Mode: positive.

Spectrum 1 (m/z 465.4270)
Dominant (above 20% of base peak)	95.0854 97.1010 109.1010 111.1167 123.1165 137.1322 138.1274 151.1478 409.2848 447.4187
Likely formula C30H56O3 ([M+H]+, ion C30H57O3+). (p = 0.74). Retention 34.9 min.
Annotated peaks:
- 447.4187 C30H55O2+ (H2O lost)
- 151.1478 C11H19+
- 137.1322 C10H17+
- 123.1165 C9H15+
- 111.1167 C8H15+
- 109.1010 C8H13+
- 97.1010 C7H13+
- 95.0854 C7H11+

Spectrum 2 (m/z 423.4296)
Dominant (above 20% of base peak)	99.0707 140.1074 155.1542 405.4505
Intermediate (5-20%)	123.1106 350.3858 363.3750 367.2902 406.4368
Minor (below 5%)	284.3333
Ion formula probably C27H55N2O+. This scan alone may not settle the call. Much of the strong signal is not assigned to this ion. Retention 35.4 min.

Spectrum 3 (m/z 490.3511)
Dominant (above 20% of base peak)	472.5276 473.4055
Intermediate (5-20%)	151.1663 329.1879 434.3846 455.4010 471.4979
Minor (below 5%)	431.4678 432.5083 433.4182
Ion formula probably C29H48NO5+. This scan alone may not settle the call. Much of the strong signal is not assigned to this ion. Retention 35.4 min.

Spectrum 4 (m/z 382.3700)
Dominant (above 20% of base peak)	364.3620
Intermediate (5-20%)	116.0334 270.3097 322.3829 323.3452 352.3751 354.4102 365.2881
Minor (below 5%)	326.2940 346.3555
Precursor loses H2O to 364.3620. By mass alone: 116.0334 C4H6NO3+. Retention 35.7 min.

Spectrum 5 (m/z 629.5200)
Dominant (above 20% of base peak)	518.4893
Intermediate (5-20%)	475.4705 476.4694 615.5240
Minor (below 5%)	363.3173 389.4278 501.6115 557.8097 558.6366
Likely inorganic or metal-containing ion. This scan alone may not settle the call. (p = 0.73). Retention 34.8 min.

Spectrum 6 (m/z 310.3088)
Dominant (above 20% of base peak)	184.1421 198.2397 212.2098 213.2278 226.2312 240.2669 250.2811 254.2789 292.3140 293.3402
Ion formula probably C20H40NO+. Much of the strong signal is not assigned to this ion. Retention 35.5 min.

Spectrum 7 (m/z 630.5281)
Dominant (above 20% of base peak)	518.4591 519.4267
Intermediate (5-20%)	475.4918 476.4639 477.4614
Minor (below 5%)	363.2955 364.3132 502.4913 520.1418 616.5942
Likely inorganic or metal-containing ion. This scan alone may not settle the call. (p = 0.78). Retention 35.2 min.

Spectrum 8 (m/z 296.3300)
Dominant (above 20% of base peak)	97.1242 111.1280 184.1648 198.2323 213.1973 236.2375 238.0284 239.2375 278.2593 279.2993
Ion formula probably C20H42N+. Much of the strong signal is not assigned to this ion. Retention 34.7 min.

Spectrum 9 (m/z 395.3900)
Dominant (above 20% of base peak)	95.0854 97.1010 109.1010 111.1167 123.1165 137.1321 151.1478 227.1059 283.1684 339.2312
Likely formula C26H50O2 ([M+H]+, ion C26H51O2+). (p = 0.79). Retention 34.8 min.
Annotated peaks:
- 151.1478 C11H19+
- 137.1321 C10H17+
- 123.1165 C9H15+
- 111.1167 C8H15+
- 109.1010 C8H13+
- 97.1010 C7H13+
- 95.0854 C7H11+

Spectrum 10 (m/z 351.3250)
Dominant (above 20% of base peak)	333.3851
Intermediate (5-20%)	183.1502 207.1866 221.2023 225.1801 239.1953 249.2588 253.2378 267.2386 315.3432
Composition C23H43O2+; not identified further. This scan alone may not settle the call. Much of the strong signal is not assigned to this ion. Retention 35.7 min.

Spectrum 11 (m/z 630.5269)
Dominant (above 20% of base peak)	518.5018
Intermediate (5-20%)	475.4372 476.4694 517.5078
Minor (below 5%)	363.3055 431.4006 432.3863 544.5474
Likely inorganic or metal-containing ion. This scan alone may not settle the call. (p = 0.67). Retention 35.9 min.

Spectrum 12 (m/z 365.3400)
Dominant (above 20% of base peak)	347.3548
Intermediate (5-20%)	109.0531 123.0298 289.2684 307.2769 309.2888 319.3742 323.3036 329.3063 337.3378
Composition C24H45O2+; not identified further. This scan alone may not settle the call. Much of the strong signal is not assigned to this ion. Retention 35.8 min.

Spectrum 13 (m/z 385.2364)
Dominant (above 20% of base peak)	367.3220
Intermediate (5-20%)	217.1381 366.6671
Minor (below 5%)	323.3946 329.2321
Composition C24H33O4+; not identified further. This scan alone may not settle the call. Much of the strong signal is not assigned to this ion. Retention 34.7 min.

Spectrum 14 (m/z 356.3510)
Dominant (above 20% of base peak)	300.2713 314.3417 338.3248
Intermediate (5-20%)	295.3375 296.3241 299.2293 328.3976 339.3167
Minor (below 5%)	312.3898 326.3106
Ion formula probably C22H46NO2+. Much of the strong signal is not assigned to this ion. Retention 35.1 min.

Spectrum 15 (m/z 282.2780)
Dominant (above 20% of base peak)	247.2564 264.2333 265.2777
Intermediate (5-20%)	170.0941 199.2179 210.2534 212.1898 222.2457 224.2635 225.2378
Ion formula probably C18H36NO+. Much of the strong signal is not assigned to this ion. Retention 35.7 min.

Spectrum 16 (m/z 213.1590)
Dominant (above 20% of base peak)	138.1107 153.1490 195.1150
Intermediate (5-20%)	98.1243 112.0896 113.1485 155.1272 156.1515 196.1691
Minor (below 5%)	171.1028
Composition C11H21N2O2+; not identified further. This scan alone may not settle the call. Much of the strong signal is not assigned to this ion. Retention 35.7 min.

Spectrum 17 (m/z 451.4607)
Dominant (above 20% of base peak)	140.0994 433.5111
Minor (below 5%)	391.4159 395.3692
Ion formula probably C29H59N2O+. This scan alone may not settle the call. Much of the strong signal is not assigned to this ion. Retention 35.7 min.

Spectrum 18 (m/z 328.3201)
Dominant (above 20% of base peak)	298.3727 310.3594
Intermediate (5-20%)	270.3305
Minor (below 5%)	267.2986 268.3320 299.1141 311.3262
Composition C20H42NO2+; not identified further. This scan alone may not settle the call. Much of the strong signal is not assigned to this ion. Retention 35.1 min.

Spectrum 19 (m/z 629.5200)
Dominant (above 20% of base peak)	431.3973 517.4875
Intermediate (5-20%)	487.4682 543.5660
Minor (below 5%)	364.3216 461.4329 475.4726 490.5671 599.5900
Likely inorganic or metal-containing ion. This scan alone may not settle the call. (p = 0.78). Retention 35.9 min.

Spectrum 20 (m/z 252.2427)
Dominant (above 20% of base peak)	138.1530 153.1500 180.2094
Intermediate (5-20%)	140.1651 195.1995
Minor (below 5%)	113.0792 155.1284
Composition C15H30N3+; not identified further. This scan alone may not settle the call. Much of the strong signal is not assigned to this ion. Retention 35.3 min.

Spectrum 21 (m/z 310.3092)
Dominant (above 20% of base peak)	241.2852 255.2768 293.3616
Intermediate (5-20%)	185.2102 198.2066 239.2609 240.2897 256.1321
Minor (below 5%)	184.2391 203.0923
Ion formula probably C20H40NO+. This scan alone may not settle the call. Much of the strong signal is not assigned to this ion. Retention 35.1 min.

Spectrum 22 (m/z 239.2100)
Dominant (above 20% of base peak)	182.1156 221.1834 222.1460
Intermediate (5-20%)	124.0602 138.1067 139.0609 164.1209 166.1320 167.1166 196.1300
Composition C14H27N2O+; not identified further. This scan alone may not settle the call. Much of the strong signal is not assigned to this ion. Retention 34.8 min.

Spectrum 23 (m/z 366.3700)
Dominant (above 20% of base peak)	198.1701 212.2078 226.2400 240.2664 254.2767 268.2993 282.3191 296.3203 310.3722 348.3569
Composition C24H48NO+; not identified further. This scan alone may not settle the call. Much of the strong signal is not assigned to this ion. Retention 35.7 min.

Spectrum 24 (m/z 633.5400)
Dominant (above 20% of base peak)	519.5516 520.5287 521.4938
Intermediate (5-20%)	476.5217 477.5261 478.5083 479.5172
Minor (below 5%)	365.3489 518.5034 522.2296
Likely inorganic or metal-containing ion. (p = 0.65). Retention 35.1 min.

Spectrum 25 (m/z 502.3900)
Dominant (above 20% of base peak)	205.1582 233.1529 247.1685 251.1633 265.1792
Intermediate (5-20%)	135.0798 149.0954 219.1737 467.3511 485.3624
Formula candidates: C28H56NO4S+ (92% of fragment height). Top candidate: [M+H]+ of C28H55NO4S. Assuming C28H56NO4S+: fragment formulas: 485.3624 C28H53O4S+, 265.1792 C16H25O3+, 251.1633 C15H23O3+, 247.1685 C16H23O2+, 233.1529 C15H21O2+, 219.1737 C15H23O+, 205.1582 C14H21O+, 149.0954 C10H13O+, 135.0798 C9H11O+. Retention 35.2 min.

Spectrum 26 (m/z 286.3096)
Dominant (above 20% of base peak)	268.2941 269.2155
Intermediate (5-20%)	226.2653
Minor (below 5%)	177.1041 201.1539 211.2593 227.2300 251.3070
Ion formula probably C18H40NO+. This scan alone may not settle the call. Much of the strong signal is not assigned to this ion. Retention 35.2 min.

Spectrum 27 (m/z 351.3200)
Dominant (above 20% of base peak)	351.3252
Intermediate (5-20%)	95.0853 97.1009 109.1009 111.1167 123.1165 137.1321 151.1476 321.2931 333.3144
By mass alone: 151.1476 C11H19+, 137.1321 C10H17+, 123.1165 C9H15+, 111.1167 C8H15+, 109.1009 C8H13+, 97.1009 C7H13+, 95.0853 C7H11+. Retention 34.7 min.

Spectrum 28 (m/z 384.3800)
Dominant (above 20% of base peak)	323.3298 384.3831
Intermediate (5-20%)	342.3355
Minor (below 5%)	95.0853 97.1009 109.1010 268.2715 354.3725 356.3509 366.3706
Ion formula probably C24H50NO2+. (p = 0.79). Retention 35.6 min.
Annotated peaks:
- 384.3831 precursor
- 366.3706 C24H48NO+ (H2O lost)
- 356.3509 C22H46NO2+ (C2H4 lost)
- 354.3725 C23H48NO+ (CH2O lost)
- 342.3355 C21H44NO2+ (C3H6 lost)
- 323.3298 C22H43O+ (C2H7NO lost)
- 109.1010 C8H13+
- 97.1009 C7H13+
- 95.0853 C7H11+

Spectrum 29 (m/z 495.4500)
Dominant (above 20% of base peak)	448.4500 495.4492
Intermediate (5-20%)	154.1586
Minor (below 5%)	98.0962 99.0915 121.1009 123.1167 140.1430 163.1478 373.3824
Formula candidates: C30H59N2O3+ (93% of fragment height). Top candidate: [M+H]+ of C30H58N2O3. Assuming C30H59N2O3+: peaks explained: 154.1586 C10H20N+, 140.1430 C9H18N+. Retention 35.5 min.

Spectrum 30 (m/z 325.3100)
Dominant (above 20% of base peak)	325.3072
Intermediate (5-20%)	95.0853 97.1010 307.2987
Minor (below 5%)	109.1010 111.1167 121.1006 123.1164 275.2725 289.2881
Likely formula C21H40O2 ([M+H]+, ion C21H41O2+). (p = 0.93). Retention 35.2 min.
Annotated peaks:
- 325.3072 precursor
- 307.2987 C21H39O+ (H2O lost)
- 289.2881 C21H37+ (2 H2O lost)
- 275.2725 C20H35+ (CH6O2 lost)
- 123.1164 C9H15+
- 121.1006 C9H13+
- 111.1167 C8H15+
- 109.1010 C8H13+
- 97.1010 C7H13+
- 95.0853 C7H11+

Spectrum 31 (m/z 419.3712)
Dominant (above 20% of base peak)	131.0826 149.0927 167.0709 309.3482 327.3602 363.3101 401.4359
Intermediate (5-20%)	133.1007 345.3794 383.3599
Ion formula probably C24H51O5+. This scan alone may not settle the call. Much of the strong signal is not assigned to this ion. Retention 35.1 min.

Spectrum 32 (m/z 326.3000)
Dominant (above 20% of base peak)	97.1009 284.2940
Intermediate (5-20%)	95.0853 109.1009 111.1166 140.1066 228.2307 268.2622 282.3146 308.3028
By mass alone: 111.1166 C8H15+, 109.1009 C8H13+, 97.1009 C7H13+, 95.0853 C7H11+. Retention 35.2 min.

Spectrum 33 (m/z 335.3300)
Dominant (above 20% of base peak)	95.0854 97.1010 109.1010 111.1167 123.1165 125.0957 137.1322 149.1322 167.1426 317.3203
Precursor loses H2O to 317.3203. By mass alone: 149.1322 C11H17+, 137.1322 C10H17+, 123.1165 C9H15+, 111.1167 C8H15+, 109.1010 C8H13+, 97.1010 C7H13+, 95.0854 C7H11+. Retention 35.5 min.

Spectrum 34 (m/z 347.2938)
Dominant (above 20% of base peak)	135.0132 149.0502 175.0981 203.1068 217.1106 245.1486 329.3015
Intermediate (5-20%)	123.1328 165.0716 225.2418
Composition C23H39O2+; not identified further. This scan alone may not settle the call. Much of the strong signal is not assigned to this ion. Retention 35.7 min.

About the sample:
Sample origin: Homo sapiens
MS platform: LTQ Orbitrap Velos
Method: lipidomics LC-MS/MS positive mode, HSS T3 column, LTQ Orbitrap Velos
Treatment: mock infection
Material: primary human airway epithelial cells
Time: 0 h
Study: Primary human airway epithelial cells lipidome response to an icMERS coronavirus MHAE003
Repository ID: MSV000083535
